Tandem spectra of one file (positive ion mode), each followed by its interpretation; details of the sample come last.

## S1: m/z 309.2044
291.1974:100% = C18H27O3+ (loss of H2O) | 165.0916:68% = C10H13O2+ | 193.1204:33% = C12H17O2+ | 292.2110:30% | 309.2057:30% = C18H29O4+ (precursor) | 291.2532:26% | 275.2078:17% | 151.0950:16% = C6H15O4+ | 307.2198:16% | 123.0429:15% = C7H7O2+ | 135.1164:15% = C10H15+ | 163.1084:15% | 175.1081:15% | 181.1080:15% | 245.1600:15% | 121.1006:14% = C9H13+ | 163.0760:14% = C10H11O2+ | 179.0688:14% = C10H11O3+
Call: Best ion formula, uncertain: C18H29O4+. Eluted at 347 s.

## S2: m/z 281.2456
263.2358:100% = C18H31O+ (loss of H2O) | 245.2236:41% | 97.1004:32% = C7H13+ | 111.1153:22% = C8H15+ | 281.2431:21% | 264.2390:21% | 83.0863:19% = C6H11+ | 165.1266:16% = C11H17O+ | 179.1444:15% = C12H19O+ | 125.1326:11% = C9H17+ | 179.1730:11% | 175.1452:11% | 193.1576:10% = C13H21O+ (loss of C5H12O) | 246.2265:10% | 161.1301:9% | 95.0853:9% = C7H11+ | 139.1471:9% = C10H19+ | 107.0856:8% = C8H11+
Call: Ion C18H33O2+, likely [M+H]+ of C18H32O2; structure open. Likely class: Fatty Acyls. Eluted at 372 s.

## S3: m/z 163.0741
163.0773:100% = C10H11O2+ (precursor) | 105.0344:63% = C7H5O+ (loss of C3H6O) | 105.0114:12% | 104.9926:5%
Call: Best ion formula, uncertain: C10H11O2+. Possibly formed in the source. Eluted at 355 s.

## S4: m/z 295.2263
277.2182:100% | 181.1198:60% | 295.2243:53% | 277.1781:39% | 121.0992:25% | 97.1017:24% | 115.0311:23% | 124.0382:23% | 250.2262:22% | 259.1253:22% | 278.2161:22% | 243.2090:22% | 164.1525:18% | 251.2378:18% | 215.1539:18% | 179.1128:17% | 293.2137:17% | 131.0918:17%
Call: Best ion formula, uncertain: C18H31O3+. Much of the strong signal is not assigned to this ion. Eluted at 352 s.

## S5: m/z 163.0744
163.0746:100% = C10H11O2+ (precursor) | 105.0334:34% = C7H5O+ (loss of C3H6O) | 106.0400:4%
Call: Ion C10H11O2+, likely [M+H]+ of C10H10O2; structure open. Eluted at 350 s.
Possible structures for C10H10O2 [M+H]+ (probability): Allyl benzoate, C=CCOC(=O)c1ccccc1: 35%; Benzoylacetone, CC(=O)CC(=O)c1ccccc1: 9%; 1-(7-methoxycyclohepta-1,3,4,6-tetraen-1-yl)ethanone, COC1=CC=C=CC=C1C(C)=O: 7%; not listed: 49%

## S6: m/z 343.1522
163.0751:100% = C10H11O2+ | 105.0336:21% = C7H5O+ | 164.0772:15% | 149.0619:5%
Call: [M+H]+ of C20H22O5; best candidate, uncertain: Di(propylene glycol) dibenzoate, CC(COCC(C)OC(=O)c1ccccc1)OC(=O)c1ccccc1. This scan alone may not settle the call. Eluted at 363 s.
Possible structures for C20H22O5 [M+H]+ (probability): Di(propylene glycol) dibenzoate, CC(COCC(C)OC(=O)c1ccccc1)OC(=O)c1ccccc1: 50%; 2-(2-benzoyloxypropoxy)propyl benzoate, CC(COC(=O)c1ccccc1)OCC(C)OC(=O)c1ccccc1: 4%; not listed: 46%

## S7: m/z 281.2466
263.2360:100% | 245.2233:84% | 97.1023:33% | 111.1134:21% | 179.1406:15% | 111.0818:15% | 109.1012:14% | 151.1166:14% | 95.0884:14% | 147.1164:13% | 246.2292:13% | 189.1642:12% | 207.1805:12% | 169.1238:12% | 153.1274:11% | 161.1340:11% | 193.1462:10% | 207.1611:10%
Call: Composition C18H33O2+; not identified further. This scan alone may not settle the call. Eluted at 364 s.

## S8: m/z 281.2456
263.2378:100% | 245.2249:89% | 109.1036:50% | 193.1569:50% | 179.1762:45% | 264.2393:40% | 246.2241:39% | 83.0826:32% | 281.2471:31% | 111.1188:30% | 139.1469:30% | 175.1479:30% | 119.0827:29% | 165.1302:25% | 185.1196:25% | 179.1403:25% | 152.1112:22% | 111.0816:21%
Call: Composition C18H33O2+; not identified further. Much of the strong signal is not assigned to this ion. Eluted at 369 s.

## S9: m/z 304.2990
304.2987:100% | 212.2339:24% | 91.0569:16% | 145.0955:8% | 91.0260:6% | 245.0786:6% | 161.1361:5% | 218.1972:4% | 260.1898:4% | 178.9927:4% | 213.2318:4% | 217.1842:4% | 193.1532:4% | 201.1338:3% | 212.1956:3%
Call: Composition C21H38N+; not identified further. Eluted at 359 s.

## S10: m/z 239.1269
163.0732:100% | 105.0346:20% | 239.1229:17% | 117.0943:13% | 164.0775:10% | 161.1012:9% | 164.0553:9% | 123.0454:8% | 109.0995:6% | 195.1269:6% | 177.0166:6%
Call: Composition C13H19O4+; not identified further. This scan alone may not settle the call. Much of the strong signal is not assigned to this ion. Eluted at 354 s.

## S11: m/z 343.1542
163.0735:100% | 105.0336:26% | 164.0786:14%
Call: Composition C20H23O5+; not identified further. This scan alone may not settle the call. Much of the strong signal is not assigned to this ion. Eluted at 360 s.

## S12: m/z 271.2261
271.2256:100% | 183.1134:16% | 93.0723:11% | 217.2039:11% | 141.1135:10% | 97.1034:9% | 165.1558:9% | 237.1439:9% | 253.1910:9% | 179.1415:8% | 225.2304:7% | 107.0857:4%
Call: Best ion formula, uncertain: C16H31O3+. This scan alone may not settle the call. Eluted at 356 s.

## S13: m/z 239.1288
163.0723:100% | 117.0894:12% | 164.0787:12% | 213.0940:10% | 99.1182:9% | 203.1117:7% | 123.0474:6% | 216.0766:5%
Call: Composition C13H19O4+; not identified further. This scan alone may not settle the call. Much of the strong signal is not assigned to this ion. Eluted at 353 s.

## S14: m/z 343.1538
163.0737:100% = C10H11O2+ | 105.0349:29% = C7H5O+ | 164.0777:16% | 199.1438:6% | 297.1688:5% | 138.9740:5% | 207.1810:4% | 165.0643:4% | 239.1175:4% | 213.0605:4% | 326.1716:4%
Call: [M+H]+ of C20H22O5; best candidate, uncertain: Di(propylene glycol) dibenzoate, CC(COCC(C)OC(=O)c1ccccc1)OC(=O)c1ccccc1. This scan alone may not settle the call. Eluted at 353 s.
Possible structures for C20H22O5 [M+H]+ (probability): Di(propylene glycol) dibenzoate, CC(COCC(C)OC(=O)c1ccccc1)OC(=O)c1ccccc1: 56%; 2-(2-benzoyloxypropoxy)propyl benzoate, CC(COC(=O)c1ccccc1)OCC(C)OC(=O)c1ccccc1: 5%; not listed: 39%

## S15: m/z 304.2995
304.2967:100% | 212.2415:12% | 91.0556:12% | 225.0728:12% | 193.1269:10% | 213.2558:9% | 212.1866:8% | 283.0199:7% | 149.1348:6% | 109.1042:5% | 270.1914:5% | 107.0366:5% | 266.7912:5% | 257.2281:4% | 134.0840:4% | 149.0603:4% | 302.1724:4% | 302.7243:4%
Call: Best ion formula, uncertain: C21H38N+. Eluted at 362 s.

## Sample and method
Organism or sample type: Homo sapiens
Instrument: maXis
Method: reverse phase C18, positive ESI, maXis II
Treatment: decomposition of donor body outdoors
Material: skin swab
Clinical group: deceased
Extract: 80% methanol
Title: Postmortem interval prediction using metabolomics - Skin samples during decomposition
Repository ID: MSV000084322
